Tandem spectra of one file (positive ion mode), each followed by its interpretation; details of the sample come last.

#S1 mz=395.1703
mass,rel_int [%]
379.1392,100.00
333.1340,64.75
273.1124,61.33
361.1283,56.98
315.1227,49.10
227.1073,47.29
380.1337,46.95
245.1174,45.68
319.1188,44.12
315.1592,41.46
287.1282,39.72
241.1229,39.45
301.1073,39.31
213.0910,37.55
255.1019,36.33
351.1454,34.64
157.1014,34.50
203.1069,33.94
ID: Fragments: 379.1392 C19H23O8+, 333.1340 C18H21O6+. C20H27O8+; most likely C20H26O8 as [M+H]+. No structure assigned. RT = 303 s

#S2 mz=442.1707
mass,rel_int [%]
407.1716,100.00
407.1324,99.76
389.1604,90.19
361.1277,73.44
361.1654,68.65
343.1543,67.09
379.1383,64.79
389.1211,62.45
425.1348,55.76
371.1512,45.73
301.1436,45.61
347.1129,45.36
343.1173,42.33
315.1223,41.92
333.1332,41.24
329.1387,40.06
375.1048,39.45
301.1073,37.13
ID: Assigned ions: 347.1129 C18H19O7+, 333.1332 C18H21O6+, 329.1387 C19H21O5+, 301.1436 C18H21O4+. C20H28NO10+; most likely C20H24O10 as [M+NH4]+. No structure assigned. RT = 300 s

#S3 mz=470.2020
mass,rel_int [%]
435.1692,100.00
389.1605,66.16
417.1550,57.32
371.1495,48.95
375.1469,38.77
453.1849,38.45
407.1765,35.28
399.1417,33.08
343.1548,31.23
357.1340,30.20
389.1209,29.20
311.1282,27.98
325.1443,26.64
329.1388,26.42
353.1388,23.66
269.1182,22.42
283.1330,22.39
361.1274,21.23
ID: Fragments: 417.1550 C22H25O8+, 389.1605 C21H25O7+, 371.1495 C21H23O6+. C22H32NO10+; most likely C22H28O10 as [M+NH4]+. No structure assigned. RT = 292 s

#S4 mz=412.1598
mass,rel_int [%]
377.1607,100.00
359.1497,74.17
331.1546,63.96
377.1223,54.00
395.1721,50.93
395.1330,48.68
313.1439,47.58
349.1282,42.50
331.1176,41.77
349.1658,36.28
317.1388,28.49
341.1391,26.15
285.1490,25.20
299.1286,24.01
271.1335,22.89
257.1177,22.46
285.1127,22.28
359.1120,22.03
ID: Fragment formulas: 349.1282 C18H21O7+, 331.1176 C18H19O6+. C19H26NO9+; most likely C19H22O9 as [M+NH4]+. No structure assigned. RT = 302 s

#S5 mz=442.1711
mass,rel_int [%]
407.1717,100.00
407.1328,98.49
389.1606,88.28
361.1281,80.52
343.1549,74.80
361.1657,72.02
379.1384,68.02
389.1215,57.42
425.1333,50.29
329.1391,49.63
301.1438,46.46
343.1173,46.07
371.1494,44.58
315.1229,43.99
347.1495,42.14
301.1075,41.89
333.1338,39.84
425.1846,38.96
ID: Fragments: 347.1495 C19H23O6+, 329.1391 C19H21O5+, 315.1229 C18H19O5+, 301.1438 C18H21O4+. C20H28NO10+; most likely C20H24O10 as [M+NH4]+. No structure assigned. RT = 306 s

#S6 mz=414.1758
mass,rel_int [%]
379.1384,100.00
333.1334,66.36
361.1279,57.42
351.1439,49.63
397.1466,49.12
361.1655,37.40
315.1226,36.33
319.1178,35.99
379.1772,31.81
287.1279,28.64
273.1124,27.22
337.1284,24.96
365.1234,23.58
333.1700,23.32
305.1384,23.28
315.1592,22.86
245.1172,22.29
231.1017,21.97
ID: Assigned ions: 351.1439 C18H23O7+, 333.1334 C18H21O6+, 319.1178 C17H19O6+. C19H28NO9+; most likely C19H24O9 as [M+NH4]+. No structure assigned. RT = 298 s

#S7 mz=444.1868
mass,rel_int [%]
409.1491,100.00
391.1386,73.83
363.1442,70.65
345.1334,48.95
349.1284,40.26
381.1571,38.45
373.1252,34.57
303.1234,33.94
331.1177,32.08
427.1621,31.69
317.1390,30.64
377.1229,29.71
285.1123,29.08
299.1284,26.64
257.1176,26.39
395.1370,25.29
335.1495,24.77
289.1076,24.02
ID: Assigned ions: 381.1571 C19H25O8+, 363.1442 C19H23O7+, 349.1284 C18H21O7+, 345.1334 C19H21O6+, 331.1177 C18H19O6+, 303.1234 C17H19O5+. C20H30NO10+; most likely C20H26O10 as [M+NH4]+. No structure assigned. RT = 288 s

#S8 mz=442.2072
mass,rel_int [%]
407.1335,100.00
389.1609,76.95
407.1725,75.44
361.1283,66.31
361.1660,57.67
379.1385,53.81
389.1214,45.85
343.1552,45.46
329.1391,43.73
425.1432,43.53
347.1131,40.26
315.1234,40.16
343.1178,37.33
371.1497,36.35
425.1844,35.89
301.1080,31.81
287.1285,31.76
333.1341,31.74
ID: Fragment formulas: 407.1725 C21H27O8+, 389.1609 C21H25O7+, 361.1660 C20H25O6+, 361.1283 C19H21O7+. C21H32NO9+; most likely C21H28O9 as [M+NH4]+. No structure assigned. RT = 301 s

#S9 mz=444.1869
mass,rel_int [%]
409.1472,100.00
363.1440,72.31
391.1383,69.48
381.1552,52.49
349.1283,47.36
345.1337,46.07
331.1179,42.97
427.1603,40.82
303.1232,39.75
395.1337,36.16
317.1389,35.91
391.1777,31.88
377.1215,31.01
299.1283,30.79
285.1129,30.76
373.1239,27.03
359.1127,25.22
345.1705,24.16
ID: Assigned ions: 381.1552 C19H25O8+, 363.1440 C19H23O7+. C20H30NO10+; most likely C20H26O10 as [M+NH4]+. No structure assigned. RT = 307 s

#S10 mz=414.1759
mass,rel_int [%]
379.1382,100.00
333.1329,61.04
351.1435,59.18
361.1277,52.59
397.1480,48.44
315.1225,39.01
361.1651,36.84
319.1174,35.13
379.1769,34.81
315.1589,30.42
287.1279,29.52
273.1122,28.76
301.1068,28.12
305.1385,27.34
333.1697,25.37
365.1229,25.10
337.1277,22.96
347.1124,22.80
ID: Fragment formulas: 305.1385 C17H21O5+, 287.1279 C17H19O4+, 273.1122 C16H17O4+. C19H28NO9+; most likely C19H24O9 as [M+NH4]+. No structure assigned. RT = 304 s

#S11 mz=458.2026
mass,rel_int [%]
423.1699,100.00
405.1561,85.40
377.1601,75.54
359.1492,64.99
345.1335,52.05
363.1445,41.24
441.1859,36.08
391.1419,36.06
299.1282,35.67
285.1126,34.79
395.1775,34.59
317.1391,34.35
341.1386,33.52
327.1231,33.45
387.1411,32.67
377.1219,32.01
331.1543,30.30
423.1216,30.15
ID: Peaks explained: 405.1561 C21H25O8+, 377.1601 C20H25O7+, 363.1445 C19H23O7+, 359.1492 C20H23O6+, 345.1335 C19H21O6+, 299.1282 C18H19O4+. C21H32NO10+; most likely C21H28O10 as [M+NH4]+. No structure assigned. RT = 306 s

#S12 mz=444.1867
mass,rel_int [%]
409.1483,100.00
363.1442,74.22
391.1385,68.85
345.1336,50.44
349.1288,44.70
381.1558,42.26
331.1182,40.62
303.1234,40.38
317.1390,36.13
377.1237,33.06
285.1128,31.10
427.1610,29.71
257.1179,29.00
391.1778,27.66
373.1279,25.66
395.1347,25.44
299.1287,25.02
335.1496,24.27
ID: C20H30NO10+; most likely C20H26O10 as [M+NH4]+. No structure assigned. RT = 300 s

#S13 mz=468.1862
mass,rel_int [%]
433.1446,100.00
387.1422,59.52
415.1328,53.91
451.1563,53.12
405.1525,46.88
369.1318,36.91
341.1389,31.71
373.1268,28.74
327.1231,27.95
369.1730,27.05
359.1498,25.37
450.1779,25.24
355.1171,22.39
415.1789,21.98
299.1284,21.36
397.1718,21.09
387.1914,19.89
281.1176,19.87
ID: Fragment formulas: 359.1498 C20H23O6+, 341.1389 C20H21O5+, 327.1231 C19H19O5+. Ion formula probably C22H30NO10+. RT = 298 s

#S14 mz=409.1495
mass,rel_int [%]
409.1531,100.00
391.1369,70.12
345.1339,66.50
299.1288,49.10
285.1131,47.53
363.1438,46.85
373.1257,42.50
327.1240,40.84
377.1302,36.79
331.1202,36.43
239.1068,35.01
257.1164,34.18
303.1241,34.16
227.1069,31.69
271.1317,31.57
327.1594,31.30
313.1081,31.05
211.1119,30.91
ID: Assigned ions: 345.1339 C19H21O6+, 299.1288 C18H19O4+, 285.1131 C17H17O4+. Composition C20H25O9+; not identified further. RT = 287 s

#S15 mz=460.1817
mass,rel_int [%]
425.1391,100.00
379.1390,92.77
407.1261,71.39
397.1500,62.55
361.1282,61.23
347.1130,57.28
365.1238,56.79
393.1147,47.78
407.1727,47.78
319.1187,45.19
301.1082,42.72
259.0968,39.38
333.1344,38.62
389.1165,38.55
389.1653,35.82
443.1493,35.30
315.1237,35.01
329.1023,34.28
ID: Peaks explained: 397.1500 C19H25O9+, 379.1390 C19H23O8+, 361.1282 C19H21O7+, 347.1130 C18H19O7+. C20H30NO11+; most likely C20H26O11 as [M+NH4]+. No structure assigned. RT = 288 s

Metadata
Source given for the study: environmental samples
MS platform: Q Exactive
Preparation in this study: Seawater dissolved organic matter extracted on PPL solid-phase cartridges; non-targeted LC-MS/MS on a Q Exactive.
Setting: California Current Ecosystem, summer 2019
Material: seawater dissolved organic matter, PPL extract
Extract: PPL solid-phase extraction
Dataset: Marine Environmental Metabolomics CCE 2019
